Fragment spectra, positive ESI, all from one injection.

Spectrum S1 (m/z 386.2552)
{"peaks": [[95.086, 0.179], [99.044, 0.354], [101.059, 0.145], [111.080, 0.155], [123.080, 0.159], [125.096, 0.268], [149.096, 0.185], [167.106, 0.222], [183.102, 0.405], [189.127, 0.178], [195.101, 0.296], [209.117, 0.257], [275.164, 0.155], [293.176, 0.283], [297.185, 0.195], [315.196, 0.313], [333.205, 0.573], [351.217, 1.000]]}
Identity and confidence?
Best ion formula, uncertain: C20H36NO6+. (p = 0.85). Elutes at 4.0 min.
Peaks: 351.217 C20H31O5+ loss of H2O + NH3; 333.205 C20H29O4+ loss of 2 H2O + NH3; 315.196 C20H27O3+ loss of H9NO3; 297.185 C20H25O2+ loss of H11NO4; 275.164 C17H23O3+; 209.117 C12H17O3+; 195.101 C11H15O3+; 189.127 C13H17O+; 183.102 C10H15O3+; 167.106 C10H15O2+; 149.096 C10H13O+; 123.080 C8H11O+; 111.080 C7H11O+; 101.059 C5H9O2+; 99.044 C5H7O2+; 95.086 C7H11+

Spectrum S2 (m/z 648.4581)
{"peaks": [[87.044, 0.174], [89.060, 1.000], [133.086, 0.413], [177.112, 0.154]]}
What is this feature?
Small ions: 133.086 C6H13O3+, 89.060 C4H9O2+, 87.044 C4H7O2+. Tentative formulas, best first: C34H67NO8P+, score 0.81. If right, neutral C34H66NO8P, [M+H]+. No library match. Elutes at 4.0 min.

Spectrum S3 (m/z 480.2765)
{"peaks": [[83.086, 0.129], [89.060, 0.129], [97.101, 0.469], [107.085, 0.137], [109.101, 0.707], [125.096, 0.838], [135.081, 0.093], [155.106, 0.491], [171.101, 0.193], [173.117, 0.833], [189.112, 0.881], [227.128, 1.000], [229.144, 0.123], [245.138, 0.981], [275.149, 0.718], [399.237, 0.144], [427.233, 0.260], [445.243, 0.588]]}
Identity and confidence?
Small ions: 173.117 C9H17O3+, 171.101 C9H15O3+, 155.106 C9H15O2+, 109.101 C8H13+, 107.085 C8H11+, 97.101 C7H13+, 89.060 C4H9O2+, 83.086 C6H11+. No confident formula. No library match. Elutes at 4.0 min.

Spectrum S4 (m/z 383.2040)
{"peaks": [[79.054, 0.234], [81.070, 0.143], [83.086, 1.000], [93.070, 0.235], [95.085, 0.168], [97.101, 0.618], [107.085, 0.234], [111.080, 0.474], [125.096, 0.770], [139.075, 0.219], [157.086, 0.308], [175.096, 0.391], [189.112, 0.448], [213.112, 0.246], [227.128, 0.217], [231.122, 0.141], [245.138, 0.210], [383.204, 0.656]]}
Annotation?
Best ion formula, uncertain: C18H32NaO7+. Another ion of the same compound would help confirm this. (p = 0.51). Elutes at 4.1 min.
Peaks: 383.204 C18H32NaO7+ (precursor); 245.138 C12H21O5+; 231.122 C11H19O5+; 227.128 C12H19O4+; 213.112 C11H17O4+; 189.112 C9H17O4+; 175.096 C8H15O4+; 157.086 C8H13O3+; 139.075 C8H11O2+; 111.080 C7H11O+; 107.085 C8H11+; 97.101 C7H13+; 95.085 C7H11+; 93.070 C7H9+; 83.086 C6H11+; 81.070 C6H9+; 79.054 C6H7+

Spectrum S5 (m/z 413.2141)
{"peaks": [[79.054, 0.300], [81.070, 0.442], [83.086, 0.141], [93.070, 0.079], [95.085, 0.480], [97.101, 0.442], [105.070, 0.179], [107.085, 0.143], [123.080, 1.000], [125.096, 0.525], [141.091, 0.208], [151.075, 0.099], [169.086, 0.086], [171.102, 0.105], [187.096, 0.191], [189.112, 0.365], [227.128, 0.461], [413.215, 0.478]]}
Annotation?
Best ion formula, uncertain: C19H34NaO8+. Another ion of the same compound would help confirm this. (p = 0.60). Elutes at 4.1 min.
Peaks: 413.215 C19H34NaO8+ (precursor); 227.128 C12H19O4+; 189.112 C9H17O4+; 187.096 C9H15O4+; 171.102 C9H15O3+; 169.086 C9H13O3+; 151.075 C9H11O2+; 141.091 C8H13O2+; 123.080 C8H11O+; 107.085 C8H11+; 105.070 C8H9+; 97.101 C7H13+; 95.085 C7H11+; 93.070 C7H9+; 83.086 C6H11+; 81.070 C6H9+; 79.054 C6H7+

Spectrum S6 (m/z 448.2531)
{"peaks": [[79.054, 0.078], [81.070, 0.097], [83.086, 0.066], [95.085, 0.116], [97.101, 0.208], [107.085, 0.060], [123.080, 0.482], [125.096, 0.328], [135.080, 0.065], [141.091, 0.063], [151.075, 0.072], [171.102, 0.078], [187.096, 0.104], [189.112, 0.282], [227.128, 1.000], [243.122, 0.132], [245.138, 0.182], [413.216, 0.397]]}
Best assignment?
Best ion formula, uncertain: C21H38NO9+. Elutes at 4.1 min.
Peaks: 413.216 C21H33O8+ loss of H2O + NH3; 245.138 C12H21O5+; 243.122 C12H19O5+; 227.128 C12H19O4+; 189.112 C9H17O4+; 187.096 C9H15O4+; 171.102 C9H15O3+; 151.075 C9H11O2+; 141.091 C8H13O2+; 123.080 C8H11O+; 107.085 C8H11+; 97.101 C7H13+; 95.085 C7H11+; 83.086 C6H11+; 81.070 C6H9+; 79.054 C6H7+

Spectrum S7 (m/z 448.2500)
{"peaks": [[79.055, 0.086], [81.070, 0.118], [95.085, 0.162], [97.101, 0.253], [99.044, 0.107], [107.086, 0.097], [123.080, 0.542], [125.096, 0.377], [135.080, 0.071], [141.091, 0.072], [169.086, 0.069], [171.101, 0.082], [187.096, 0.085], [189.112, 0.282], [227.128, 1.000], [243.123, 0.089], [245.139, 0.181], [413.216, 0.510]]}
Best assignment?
Small ions: 141.091 C8H13O2+, 123.080 C8H11O+, 107.086 C8H11+, 99.044 C5H7O2+, 97.101 C7H13+, 95.085 C7H11+, 81.070 C6H9+, 79.055 C6H7+. No confident formula. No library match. Elutes at 4.2 min.

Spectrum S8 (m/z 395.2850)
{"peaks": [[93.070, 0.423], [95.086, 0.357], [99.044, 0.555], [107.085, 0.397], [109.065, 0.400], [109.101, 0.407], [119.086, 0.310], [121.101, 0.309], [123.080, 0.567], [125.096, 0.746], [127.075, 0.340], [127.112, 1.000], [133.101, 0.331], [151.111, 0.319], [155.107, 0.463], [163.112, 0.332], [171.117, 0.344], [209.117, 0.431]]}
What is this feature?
Small ions: 171.117 C13H15+, 163.112 C11H15O+, 155.107 C9H15O2+, 151.111 C10H15O+, 133.101 C10H13+, 127.112 C8H15O+, 127.075 C7H11O2+, 123.080 C8H11O+, 121.101 C9H13+, 119.086 C9H11+, 109.101 C8H13+, 109.065 C7H9O+, 107.085 C8H11+, 99.044 C5H7O2+, 95.086 C7H11+, 93.070 C7H9+. No confident formula. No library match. Elutes at 4.2 min.

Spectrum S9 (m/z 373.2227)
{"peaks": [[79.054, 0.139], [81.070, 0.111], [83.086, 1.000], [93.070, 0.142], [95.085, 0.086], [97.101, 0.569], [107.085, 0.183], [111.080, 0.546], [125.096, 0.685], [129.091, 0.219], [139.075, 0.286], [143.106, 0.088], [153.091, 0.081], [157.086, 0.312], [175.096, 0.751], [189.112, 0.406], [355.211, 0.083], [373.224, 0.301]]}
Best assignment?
Best ion formula, uncertain: C19H33O7+. Another ion of the same compound would help confirm this. (p = 0.69). Elutes at 4.2 min.
Peaks: 373.224 C19H33O7+ (precursor); 355.211 C19H31O6+ loss of H2O; 189.112 C9H17O4+; 175.096 C8H15O4+; 157.086 C8H13O3+; 153.091 C9H13O2+; 143.106 C8H15O2+; 139.075 C8H11O2+; 129.091 C7H13O2+; 111.080 C7H11O+; 107.085 C8H11+; 97.101 C7H13+; 95.085 C7H11+; 93.070 C7H9+; 83.086 C6H11+; 81.070 C6H9+; 79.054 C6H7+

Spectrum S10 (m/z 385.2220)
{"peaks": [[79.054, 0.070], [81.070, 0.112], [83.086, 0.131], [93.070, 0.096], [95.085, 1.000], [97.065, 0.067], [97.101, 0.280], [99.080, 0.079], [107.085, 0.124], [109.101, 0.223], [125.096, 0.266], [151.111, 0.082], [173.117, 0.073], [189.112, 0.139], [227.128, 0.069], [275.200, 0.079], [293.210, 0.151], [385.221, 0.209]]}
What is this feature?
C20H33O7+; most likely C20H32O7 as [M+H]+. No structure assigned. This scan alone may not settle the call. (p = 0.70). Elutes at 4.2 min.
Peaks: 385.221 C20H33O7+ (precursor); 293.210 C18H29O3+ loss of C2H4O4; 275.200 C18H27O2+; 227.128 C12H19O4+; 189.112 C9H17O4+; 173.117 C9H17O3+; 151.111 C10H15O+; 109.101 C8H13+; 107.085 C8H11+; 99.080 C6H11O+; 97.101 C7H13+; 97.065 C6H9O+; 95.085 C7H11+; 93.070 C7H9+; 83.086 C6H11+; 81.070 C6H9+; 79.054 C6H7+

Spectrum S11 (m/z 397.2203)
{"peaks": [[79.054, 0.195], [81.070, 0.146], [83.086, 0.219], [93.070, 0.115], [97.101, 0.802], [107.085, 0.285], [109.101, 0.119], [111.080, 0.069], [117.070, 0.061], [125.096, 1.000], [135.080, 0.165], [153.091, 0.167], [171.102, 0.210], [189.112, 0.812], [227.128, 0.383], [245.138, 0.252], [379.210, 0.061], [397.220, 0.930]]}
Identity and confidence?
Best ion formula, uncertain: C21H33O7+. Another ion of the same compound would help confirm this. (p = 0.71). Elutes at 4.3 min.
Peaks: 397.220 C21H33O7+ (precursor); 379.210 C21H31O6+ loss of H2O; 245.138 C12H21O5+; 227.128 C12H19O4+; 189.112 C9H17O4+; 171.102 C9H15O3+; 153.091 C9H13O2+; 117.070 C9H9+; 111.080 C7H11O+; 109.101 C8H13+; 107.085 C8H11+; 97.101 C7H13+; 93.070 C7H9+; 83.086 C6H11+; 81.070 C6H9+; 79.054 C6H7+

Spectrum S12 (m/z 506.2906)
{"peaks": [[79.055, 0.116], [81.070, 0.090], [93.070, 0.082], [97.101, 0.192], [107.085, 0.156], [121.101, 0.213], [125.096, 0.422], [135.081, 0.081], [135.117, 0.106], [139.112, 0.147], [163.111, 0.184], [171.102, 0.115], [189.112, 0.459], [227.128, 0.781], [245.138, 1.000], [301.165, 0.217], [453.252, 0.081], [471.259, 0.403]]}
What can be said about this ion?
Small ions: 171.102 C9H15O3+, 139.112 C9H15O+, 135.117 C10H15+, 121.101 C9H13+, 107.085 C8H11+, 97.101 C7H13+, 93.070 C7H9+, 81.070 C6H9+, 79.055 C6H7+. No confident formula. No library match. Elutes at 4.3 min.

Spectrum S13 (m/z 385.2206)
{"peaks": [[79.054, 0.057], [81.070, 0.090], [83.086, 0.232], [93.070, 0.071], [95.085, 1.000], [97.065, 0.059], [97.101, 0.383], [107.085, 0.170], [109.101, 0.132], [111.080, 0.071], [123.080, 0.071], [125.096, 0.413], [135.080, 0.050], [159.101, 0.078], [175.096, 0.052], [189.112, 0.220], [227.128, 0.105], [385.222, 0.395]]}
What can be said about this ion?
Best ion formula, uncertain: C20H33O7+. Another ion of the same compound would help confirm this. (p = 0.70). Elutes at 4.3 min.
Peaks: 385.222 C20H33O7+ (precursor); 227.128 C12H19O4+; 189.112 C9H17O4+; 175.096 C8H15O4+; 159.101 C8H15O3+; 123.080 C8H11O+; 111.080 C7H11O+; 109.101 C8H13+; 107.085 C8H11+; 97.101 C7H13+; 97.065 C6H9O+; 95.085 C7H11+; 93.070 C7H9+; 83.086 C6H11+; 81.070 C6H9+; 79.054 C6H7+

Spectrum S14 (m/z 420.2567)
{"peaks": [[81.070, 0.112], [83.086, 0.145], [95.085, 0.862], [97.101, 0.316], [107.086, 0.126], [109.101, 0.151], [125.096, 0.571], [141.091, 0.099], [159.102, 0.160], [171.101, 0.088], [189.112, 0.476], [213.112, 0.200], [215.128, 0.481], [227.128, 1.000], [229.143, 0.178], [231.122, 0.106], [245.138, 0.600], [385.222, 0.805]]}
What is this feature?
Best ion formula, uncertain: C20H38NO8+. Elutes at 4.3 min.
Peaks: 385.222 C20H33O7+ loss of H2O + NH3; 245.138 C12H21O5+; 231.122 C11H19O5+; 229.143 C12H21O4+; 227.128 C12H19O4+; 215.128 C11H19O4+; 213.112 C11H17O4+; 189.112 C9H17O4+; 171.101 C9H15O3+; 159.102 C8H15O3+; 141.091 C8H13O2+; 109.101 C8H13+; 107.086 C8H11+; 97.101 C7H13+; 95.085 C7H11+; 83.086 C6H11+; 81.070 C6H9+

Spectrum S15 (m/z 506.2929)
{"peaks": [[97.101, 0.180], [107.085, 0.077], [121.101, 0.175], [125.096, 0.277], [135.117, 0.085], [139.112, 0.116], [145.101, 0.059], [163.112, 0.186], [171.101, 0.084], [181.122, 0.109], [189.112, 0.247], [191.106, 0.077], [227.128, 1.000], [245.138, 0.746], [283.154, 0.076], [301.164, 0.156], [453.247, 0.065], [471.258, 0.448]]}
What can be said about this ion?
Best ion formula, uncertain: C24H44NO10+. (p = 0.88). Elutes at 4.4 min.
Peaks: 471.258 C24H39O9+ loss of H2O + NH3; 453.247 C24H37O8+ loss of 2 H2O + NH3; 301.164 C15H25O6+; 283.154 C15H23O5+; 245.138 C12H21O5+; 227.128 C12H19O4+; 191.106 C12H15O2+; 189.112 C9H17O4+; 181.122 C11H17O2+; 171.101 C9H15O3+; 163.112 C11H15O+; 145.101 C11H13+; 139.112 C9H15O+; 135.117 C10H15+; 121.101 C9H13+; 107.085 C8H11+; 97.101 C7H13+

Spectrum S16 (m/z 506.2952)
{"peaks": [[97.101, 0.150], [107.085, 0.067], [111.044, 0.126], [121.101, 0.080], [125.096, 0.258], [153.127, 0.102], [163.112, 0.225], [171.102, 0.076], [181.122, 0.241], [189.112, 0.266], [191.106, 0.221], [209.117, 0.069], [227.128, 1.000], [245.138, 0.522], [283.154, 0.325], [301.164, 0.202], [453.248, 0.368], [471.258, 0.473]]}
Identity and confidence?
Best ion formula, uncertain: C24H44NO10+. (p = 0.88). Elutes at 4.4 min.
Peaks: 471.258 C24H39O9+ loss of H2O + NH3; 453.248 C24H37O8+ loss of 2 H2O + NH3; 301.164 C15H25O6+; 283.154 C15H23O5+; 245.138 C12H21O5+; 227.128 C12H19O4+; 209.117 C12H17O3+; 191.106 C12H15O2+; 189.112 C9H17O4+; 181.122 C11H17O2+; 171.102 C9H15O3+; 163.112 C11H15O+; 153.127 C10H17O+; 121.101 C9H13+; 111.044 C6H7O2+; 107.085 C8H11+; 97.101 C7H13+

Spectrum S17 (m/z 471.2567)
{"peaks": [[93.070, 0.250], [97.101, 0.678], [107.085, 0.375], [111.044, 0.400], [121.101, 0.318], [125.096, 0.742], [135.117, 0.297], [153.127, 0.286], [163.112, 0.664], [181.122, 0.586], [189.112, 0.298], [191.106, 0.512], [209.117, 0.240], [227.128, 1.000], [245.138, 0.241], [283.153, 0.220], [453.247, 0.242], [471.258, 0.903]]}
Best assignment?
C24H39O9+; most likely C24H38O9 as [M+H]+. No structure assigned. (p = 0.77). Elutes at 4.4 min.
Peaks: 471.258 C24H39O9+ (precursor); 453.247 C24H37O8+ loss of H2O; 283.153 C15H23O5+; 245.138 C12H21O5+; 227.128 C12H19O4+; 209.117 C12H17O3+; 191.106 C12H15O2+; 189.112 C9H17O4+; 181.122 C11H17O2+; 163.112 C11H15O+; 153.127 C10H17O+; 135.117 C10H15+; 121.101 C9H13+; 111.044 C6H7O2+; 107.085 C8H11+; 97.101 C7H13+; 93.070 C7H9+

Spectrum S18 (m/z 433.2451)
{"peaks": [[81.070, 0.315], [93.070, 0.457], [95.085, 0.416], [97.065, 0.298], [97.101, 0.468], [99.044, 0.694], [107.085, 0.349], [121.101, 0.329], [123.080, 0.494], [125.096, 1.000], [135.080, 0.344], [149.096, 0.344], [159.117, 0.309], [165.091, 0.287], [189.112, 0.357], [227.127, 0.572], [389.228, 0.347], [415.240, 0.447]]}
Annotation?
Best ion formula, uncertain: C22H33N4O5+. The call may need more than this one scan. (p = 0.59). Elutes at 4.4 min.
Peaks: 227.127 C12H19O4+; 189.112 C9H17O4+; 165.091 C10H13O2+; 159.117 C12H15+; 149.096 C10H13O+; 123.080 C8H11O+; 121.101 C9H13+; 107.085 C8H11+; 99.044 C5H7O2+; 97.101 C7H13+; 97.065 C6H9O+; 95.085 C7H11+; 93.070 C7H9+; 81.070 C6H9+
Structure candidates for C22H32N4O5 [M+H]+, most likely first: CC(C)CC1NC(=O)C(C)N(C)C(=O)CNC(=O)C(C(O)c2ccccc2)N(C)C1=O, p=0.22; CC(C)CC1NC(=O)CNC(=O)C(C)N(C)C(=O)C(C(O)c2ccccc2)N(C)C1=O, p=0.03; not listed, p=0.75

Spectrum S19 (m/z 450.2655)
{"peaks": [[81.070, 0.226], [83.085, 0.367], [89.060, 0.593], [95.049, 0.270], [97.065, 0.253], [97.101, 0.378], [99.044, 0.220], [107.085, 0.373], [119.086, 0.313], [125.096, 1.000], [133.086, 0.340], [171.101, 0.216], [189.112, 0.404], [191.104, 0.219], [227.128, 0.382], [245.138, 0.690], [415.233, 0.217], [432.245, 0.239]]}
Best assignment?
Small ions: 133.086 C6H13O3+, 119.086 C9H11+, 107.085 C8H11+, 99.044 C5H7O2+, 97.101 C7H13+, 97.065 C6H9O+, 95.049 C6H7O+, 89.060 C4H9O2+, 83.085 C6H11+, 81.070 C6H9+. No confident formula. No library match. Elutes at 4.4 min.

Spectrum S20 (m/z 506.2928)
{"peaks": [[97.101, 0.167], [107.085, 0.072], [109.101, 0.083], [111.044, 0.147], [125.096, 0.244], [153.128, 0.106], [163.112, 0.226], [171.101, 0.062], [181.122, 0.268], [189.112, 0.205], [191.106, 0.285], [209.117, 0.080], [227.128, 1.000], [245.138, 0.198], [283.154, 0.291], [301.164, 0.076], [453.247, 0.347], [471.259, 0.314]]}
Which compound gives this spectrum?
C24H44NO10+; most likely C24H40O10 as [M+NH4]+. No structure assigned. (p = 0.88). Elutes at 4.4 min.
Peaks: 471.259 C24H39O9+ loss of H2O + NH3; 453.247 C24H37O8+ loss of 2 H2O + NH3; 301.164 C15H25O6+; 283.154 C15H23O5+; 245.138 C12H21O5+; 227.128 C12H19O4+; 209.117 C12H17O3+; 191.106 C12H15O2+; 189.112 C9H17O4+; 181.122 C11H17O2+; 171.101 C9H15O3+; 163.112 C11H15O+; 153.128 C10H17O+; 111.044 C6H7O2+; 109.101 C8H13+; 107.085 C8H11+; 97.101 C7H13+

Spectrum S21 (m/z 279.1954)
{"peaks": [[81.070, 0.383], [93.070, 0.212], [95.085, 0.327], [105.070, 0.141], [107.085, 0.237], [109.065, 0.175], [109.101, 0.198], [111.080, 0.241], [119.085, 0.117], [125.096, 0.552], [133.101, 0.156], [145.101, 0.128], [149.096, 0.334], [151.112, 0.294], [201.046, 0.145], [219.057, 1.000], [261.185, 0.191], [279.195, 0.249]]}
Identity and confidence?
Ion formula C17H27O3+; adduct and structure open. (p = 1.00). Elutes at 4.5 min.
Peaks: 279.195 C17H27O3+ (precursor); 261.185 C17H25O2+ loss of H2O; 151.112 C10H15O+; 149.096 C10H13O+; 145.101 C11H13+; 133.101 C10H13+; 119.085 C9H11+; 111.080 C7H11O+; 109.101 C8H13+; 109.065 C7H9O+; 107.085 C8H11+; 105.070 C8H9+; 95.085 C7H11+; 93.070 C7H9+; 81.070 C6H9+

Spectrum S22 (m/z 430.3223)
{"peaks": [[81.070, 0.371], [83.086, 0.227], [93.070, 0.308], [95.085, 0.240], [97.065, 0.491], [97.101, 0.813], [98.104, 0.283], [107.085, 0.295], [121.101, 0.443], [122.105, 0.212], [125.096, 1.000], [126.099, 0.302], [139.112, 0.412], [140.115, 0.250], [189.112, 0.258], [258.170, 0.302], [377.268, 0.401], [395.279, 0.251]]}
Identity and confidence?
Small ions: 139.112 C9H15O+, 121.101 C9H13+, 107.085 C8H11+, 97.101 C7H13+, 97.065 C6H9O+, 95.085 C7H11+, 93.070 C7H9+, 83.086 C6H11+, 81.070 C6H9+. No confident formula. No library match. Elutes at 4.5 min.

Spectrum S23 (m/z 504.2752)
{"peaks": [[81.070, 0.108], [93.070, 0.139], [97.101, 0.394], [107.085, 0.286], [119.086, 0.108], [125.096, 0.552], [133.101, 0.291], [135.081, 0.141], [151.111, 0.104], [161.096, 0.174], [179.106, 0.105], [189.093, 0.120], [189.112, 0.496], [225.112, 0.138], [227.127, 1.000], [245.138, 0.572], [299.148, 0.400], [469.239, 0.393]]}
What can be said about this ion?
Neutral losses: H2O + NH3 to 469.239. Small ions: 151.111 C10H15O+, 133.101 C10H13+, 119.086 C9H11+, 107.085 C8H11+, 97.101 C7H13+, 93.070 C7H9+, 81.070 C6H9+. No confident formula. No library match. Elutes at 4.5 min.

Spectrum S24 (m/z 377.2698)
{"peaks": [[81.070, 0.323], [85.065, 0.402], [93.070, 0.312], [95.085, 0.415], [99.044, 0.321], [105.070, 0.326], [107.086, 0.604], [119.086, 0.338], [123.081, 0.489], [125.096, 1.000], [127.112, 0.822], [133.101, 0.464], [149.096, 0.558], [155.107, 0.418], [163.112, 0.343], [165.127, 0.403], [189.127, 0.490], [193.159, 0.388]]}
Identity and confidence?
Tentative formulas, best first: C23H37O4+, score 0.83. Under C23H37O4+: main product ions: 193.159 C13H21O+, 189.127 C13H17O+, 165.127 C11H17O+, 163.112 C11H15O+, 155.107 C9H15O2+, 149.096 C10H13O+, 133.101 C10H13+, 127.112 C8H15O+, 123.081 C8H11O+, 119.086 C9H11+, 107.086 C8H11+, 105.070 C8H9+, 99.044 C5H7O2+, 95.085 C7H11+, 93.070 C7H9+, 85.065 C5H9O+, 81.070 C6H9+. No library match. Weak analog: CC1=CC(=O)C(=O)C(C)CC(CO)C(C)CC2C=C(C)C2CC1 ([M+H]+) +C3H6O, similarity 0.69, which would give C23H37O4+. Elutes at 4.5 min.

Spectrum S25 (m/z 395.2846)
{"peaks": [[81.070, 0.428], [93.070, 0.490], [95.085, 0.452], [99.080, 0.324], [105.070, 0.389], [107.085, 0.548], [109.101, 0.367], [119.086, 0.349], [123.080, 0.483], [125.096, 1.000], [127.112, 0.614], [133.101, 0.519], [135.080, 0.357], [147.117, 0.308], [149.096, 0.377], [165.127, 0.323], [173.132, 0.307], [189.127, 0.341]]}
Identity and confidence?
Small ions: 173.132 C13H17+, 165.127 C11H17O+, 149.096 C10H13O+, 147.117 C11H15+, 133.101 C10H13+, 127.112 C8H15O+, 123.080 C8H11O+, 119.086 C9H11+, 109.101 C8H13+, 107.085 C8H11+, 105.070 C8H9+, 99.080 C6H11O+, 95.085 C7H11+, 93.070 C7H9+, 81.070 C6H9+. No confident formula. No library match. Elutes at 4.5 min.

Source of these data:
Source given for the study: Homo sapiens
Instrument: Q Exactive
Study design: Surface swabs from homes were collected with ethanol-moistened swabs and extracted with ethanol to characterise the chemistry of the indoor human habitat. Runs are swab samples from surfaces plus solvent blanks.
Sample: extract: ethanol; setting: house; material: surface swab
Project: Homechem LCMS data
Tags: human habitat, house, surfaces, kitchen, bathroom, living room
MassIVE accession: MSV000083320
